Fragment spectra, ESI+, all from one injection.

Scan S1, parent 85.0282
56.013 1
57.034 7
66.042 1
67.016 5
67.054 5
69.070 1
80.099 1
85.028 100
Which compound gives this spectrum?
C4H5O2+; most likely C4H4O2 as [M+H]+. No structure assigned. RT 1.4 min.

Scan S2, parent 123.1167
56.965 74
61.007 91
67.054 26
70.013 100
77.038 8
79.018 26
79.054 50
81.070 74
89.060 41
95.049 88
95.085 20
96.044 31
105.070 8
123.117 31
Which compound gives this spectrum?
Ion formula probably C9H15+. This spectrum alone may not be enough to confirm it. RT 1.6 min.

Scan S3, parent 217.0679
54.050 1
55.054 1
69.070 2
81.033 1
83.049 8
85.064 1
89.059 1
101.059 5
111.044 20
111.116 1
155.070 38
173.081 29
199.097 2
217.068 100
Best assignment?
Composition C7H14NaO6+; not identified further. Another ion of the same compound would help confirm this. RT 1.5 min.

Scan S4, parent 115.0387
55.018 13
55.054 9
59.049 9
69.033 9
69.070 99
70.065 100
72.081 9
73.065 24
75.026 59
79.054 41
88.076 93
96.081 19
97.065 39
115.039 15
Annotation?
Precursor loses C2H4O2 to 55.018. Fragments with one fitting formula: 69.033 C4H5O+, 55.054 C4H7+, 55.018 C3H3O+. RT 1.5 min.

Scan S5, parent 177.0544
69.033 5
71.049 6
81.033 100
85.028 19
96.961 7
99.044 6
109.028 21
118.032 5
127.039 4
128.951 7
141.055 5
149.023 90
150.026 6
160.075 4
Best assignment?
Fragment formulas: 149.023 C8H5O3+, 81.033 C5H5O+. [M+H-H2O]+ of C10H10O4; best candidate, uncertain: Monoethyl phthalate, CCOC(=O)c1ccccc1C(=O)O. Confidence 0.54. RT 1.5 min.
Possible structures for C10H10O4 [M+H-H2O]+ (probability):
  Monoethyl phthalate, CCOC(=O)c1ccccc1C(=O)O (54%)
  none of these (46%)

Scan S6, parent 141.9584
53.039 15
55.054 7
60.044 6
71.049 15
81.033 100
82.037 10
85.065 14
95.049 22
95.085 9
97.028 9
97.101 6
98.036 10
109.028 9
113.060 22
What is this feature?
No confident match or formula. RT 1.5 min.

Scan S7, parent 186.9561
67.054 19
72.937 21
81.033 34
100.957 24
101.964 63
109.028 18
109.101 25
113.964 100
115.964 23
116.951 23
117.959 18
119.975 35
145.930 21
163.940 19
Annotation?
Likely inorganic or metal-containing ion. A better scan would help confirm this. Confidence 0.78. RT 1.6 min.

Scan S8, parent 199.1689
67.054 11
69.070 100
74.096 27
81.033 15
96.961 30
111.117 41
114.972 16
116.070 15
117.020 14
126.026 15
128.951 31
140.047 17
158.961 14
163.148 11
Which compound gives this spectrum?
Main product ions: 163.148 C12H19+, 111.117 C8H15+, 81.033 C5H5O+, 69.070 C5H9+, 67.054 C5H7+. C12H23O2+; most likely C12H22O2 as [M+H]+. No structure assigned. Confidence 0.77. RT 1.6 min.

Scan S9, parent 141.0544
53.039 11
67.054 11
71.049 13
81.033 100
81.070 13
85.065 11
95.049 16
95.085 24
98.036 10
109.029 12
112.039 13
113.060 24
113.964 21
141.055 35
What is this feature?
Main product ions: 113.060 C6H9O2+, 95.049 C6H7O+, 81.033 C5H5O+, 71.049 C4H7O+. C7H9O3+; most likely C7H8O3 as [M+H]+. No structure assigned. Confidence 0.85. RT 1.6 min.

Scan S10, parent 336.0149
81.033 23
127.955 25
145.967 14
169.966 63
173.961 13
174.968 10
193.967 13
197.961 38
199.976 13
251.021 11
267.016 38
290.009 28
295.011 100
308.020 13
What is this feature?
Precursor loses CO to 308.020, CH2O2 to 290.009, C6H10O5 to 173.961. Fragments with one fitting formula: 81.033 C5H5O+. RT 1.5 min.

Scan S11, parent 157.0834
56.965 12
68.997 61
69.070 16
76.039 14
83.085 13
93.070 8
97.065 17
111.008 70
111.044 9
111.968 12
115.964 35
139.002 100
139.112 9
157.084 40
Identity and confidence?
Ion formula probably C6H14NaO3+. A better scan would help confirm this. Some main peaks are unassigned, so the spectrum may be mixed. RT 1.7 min.

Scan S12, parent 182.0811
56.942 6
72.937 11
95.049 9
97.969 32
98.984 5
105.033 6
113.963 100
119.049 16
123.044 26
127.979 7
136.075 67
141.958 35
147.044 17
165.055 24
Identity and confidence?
Peaks explained: 165.055 C9H9O3+, 147.044 C9H7O2+, 136.075 C8H10NO+, 123.044 C7H7O2+. Composition C9H12NO3+; not identified further. Some main peaks are unassigned, so the spectrum may be mixed. RT 1.6 min.

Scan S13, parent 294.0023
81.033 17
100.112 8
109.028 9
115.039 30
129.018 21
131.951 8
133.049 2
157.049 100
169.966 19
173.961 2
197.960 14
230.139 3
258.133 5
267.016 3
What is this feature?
Fragments with one fitting formula: 157.049 C7H9O4+, 129.018 C5H5O4+, 115.039 C5H7O3+. RT 1.5 min.

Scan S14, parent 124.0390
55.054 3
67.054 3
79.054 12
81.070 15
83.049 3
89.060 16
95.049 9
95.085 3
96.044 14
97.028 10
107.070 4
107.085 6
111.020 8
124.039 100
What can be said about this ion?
Composition C6H6NO2+; not identified further. RT 1.5 min.

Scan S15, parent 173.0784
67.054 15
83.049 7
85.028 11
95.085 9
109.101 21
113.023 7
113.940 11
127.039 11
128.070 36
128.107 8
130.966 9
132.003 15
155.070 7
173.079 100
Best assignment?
Ion formula probably C6H14NaO4+. This spectrum alone may not be enough to confirm it. RT 1.6 min.

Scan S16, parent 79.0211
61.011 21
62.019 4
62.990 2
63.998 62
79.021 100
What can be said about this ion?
C2H6OS, seen as [M+H]+; assigned to Dimethyl sulfoxide, C[S+](C)[O-]. Confidence 0.90. RT 1.5 min.
Possible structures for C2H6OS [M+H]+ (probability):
  Dimethyl sulfoxide, C[S+](C)[O-] (90%)
  none of these (10%)

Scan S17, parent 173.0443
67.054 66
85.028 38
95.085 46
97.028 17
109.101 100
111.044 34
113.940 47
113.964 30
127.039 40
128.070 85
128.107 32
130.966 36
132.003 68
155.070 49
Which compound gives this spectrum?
Fragment formulas: 127.039 C6H7O3+, 111.044 C6H7O2+, 97.028 C5H5O2+, 85.028 C4H5O2+, 67.054 C5H7+. Ion formula probably C7H9O5+. Some main peaks are unassigned, so the spectrum may be mixed. RT 1.6 min.

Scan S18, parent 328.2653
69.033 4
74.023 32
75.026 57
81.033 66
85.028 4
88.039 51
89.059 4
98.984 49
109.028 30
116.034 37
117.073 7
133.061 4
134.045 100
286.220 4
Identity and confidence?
Fragments with one fitting formula: 116.034 C4H6NO3+, 88.039 C3H6NO2+, 81.033 C5H5O+. RT 1.4 min.

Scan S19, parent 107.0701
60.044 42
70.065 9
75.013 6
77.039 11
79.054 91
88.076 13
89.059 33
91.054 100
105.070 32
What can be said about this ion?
Composition C4H11O3+; not identified further. Some main peaks are unassigned, so the spectrum may be mixed. RT 1.5 min.

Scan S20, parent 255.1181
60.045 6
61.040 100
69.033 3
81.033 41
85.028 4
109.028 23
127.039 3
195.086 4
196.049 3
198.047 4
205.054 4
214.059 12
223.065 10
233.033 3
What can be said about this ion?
Ion formula probably C8H19N2O7+. Another ion of the same compound would help confirm this. Confidence 0.51. RT 1.5 min.

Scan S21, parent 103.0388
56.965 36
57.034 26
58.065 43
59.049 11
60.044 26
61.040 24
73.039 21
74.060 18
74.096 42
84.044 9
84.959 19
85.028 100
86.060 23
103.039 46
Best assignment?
Assigned ions: 85.028 C4H5O2+, 57.034 C3H5O+. C4H7O3+; most likely C4H6O3 as [M+H]+. No structure assigned. RT 1.6 min.

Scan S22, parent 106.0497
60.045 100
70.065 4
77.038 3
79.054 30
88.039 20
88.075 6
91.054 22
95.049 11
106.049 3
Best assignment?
Fragments: 88.039 C3H6NO2+, 60.045 C2H6NO+. [M+H]+ of C3H7NO3, probably SERINE, NC(CO)C(=O)O. Class: Carboxylic acids and derivatives. Confidence 0.87. RT 1.4 min.
Possible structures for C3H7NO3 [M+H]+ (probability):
  SERINE, NC(CO)C(=O)O (87%)
  none of these (13%)

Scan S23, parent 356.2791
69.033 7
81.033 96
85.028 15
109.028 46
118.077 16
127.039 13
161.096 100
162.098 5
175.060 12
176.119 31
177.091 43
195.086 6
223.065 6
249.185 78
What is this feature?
[M+NH4]+ of C20H34O4; best candidate, uncertain: 1,4-bis(2-tert-butylperoxypropan-2-yl)benzene, CC(C)(C)OOC(C)(C)c1ccc(C(C)(C)OOC(C)(C)C)cc1. A better scan would help confirm this. Confidence 0.51. RT 1.5 min.
Possible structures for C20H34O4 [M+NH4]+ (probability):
  1,4-bis(2-tert-butylperoxypropan-2-yl)benzene, CC(C)(C)OOC(C)(C)c1ccc(C(C)(C)OOC(C)(C)C)cc1 (51%)
  none of these (49%)

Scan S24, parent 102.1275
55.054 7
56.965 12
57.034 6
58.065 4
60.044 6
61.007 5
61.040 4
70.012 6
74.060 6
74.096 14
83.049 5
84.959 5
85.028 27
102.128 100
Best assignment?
Main product ions: 74.096 C4H12N+, 55.054 C4H7+. Composition C6H16N+; not identified further. RT 1.6 min.

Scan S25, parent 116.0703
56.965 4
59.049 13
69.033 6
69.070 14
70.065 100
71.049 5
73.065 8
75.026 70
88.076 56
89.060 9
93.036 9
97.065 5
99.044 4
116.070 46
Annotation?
[M+H]+ of C5H9NO2, probably Proline, O=C(O)C1CCCN1. Class: Carboxylic acids and derivatives. A better scan would help confirm this. Confidence 0.85. RT 1.5 min.
Possible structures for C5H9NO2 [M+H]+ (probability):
  Proline, O=C(O)C1CCCN1 (85%)
  none of these (15%)

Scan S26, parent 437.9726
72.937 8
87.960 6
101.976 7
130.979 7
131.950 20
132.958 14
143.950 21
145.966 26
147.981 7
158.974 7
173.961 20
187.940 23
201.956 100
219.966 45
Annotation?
Likely inorganic or metal-containing ion. Confidence 0.80. RT 1.7 min.

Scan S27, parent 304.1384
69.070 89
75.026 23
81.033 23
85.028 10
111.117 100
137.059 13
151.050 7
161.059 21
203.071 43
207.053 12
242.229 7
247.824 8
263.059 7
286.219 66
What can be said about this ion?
Fragment formulas: 203.071 C12H11O3+, 111.117 C8H15+, 69.070 C5H9+. Ion formula probably C13H22NO7+. Confidence 0.63. RT 1.6 min.

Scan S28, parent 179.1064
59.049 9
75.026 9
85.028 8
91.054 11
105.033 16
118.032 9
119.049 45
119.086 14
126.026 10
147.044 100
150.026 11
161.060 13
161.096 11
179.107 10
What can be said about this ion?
Fragments: 119.049 C8H7O+, 105.033 C7H5O+. C11H15O2+; most likely C11H14O2 as [M+H]+. No structure assigned. Some main peaks are unassigned, so the spectrum may be mixed. RT 1.6 min.

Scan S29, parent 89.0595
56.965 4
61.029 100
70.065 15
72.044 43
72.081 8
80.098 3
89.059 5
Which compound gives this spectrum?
Precursor loses C2H4 to 61.029. Fragments with one fitting formula: 61.029 C2H5O2+. RT 1.5 min.

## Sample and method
Organisms in the study include: Aspergillaceae sp., Meruliaceae sp.
Instrument: Q Exactive Plus
Study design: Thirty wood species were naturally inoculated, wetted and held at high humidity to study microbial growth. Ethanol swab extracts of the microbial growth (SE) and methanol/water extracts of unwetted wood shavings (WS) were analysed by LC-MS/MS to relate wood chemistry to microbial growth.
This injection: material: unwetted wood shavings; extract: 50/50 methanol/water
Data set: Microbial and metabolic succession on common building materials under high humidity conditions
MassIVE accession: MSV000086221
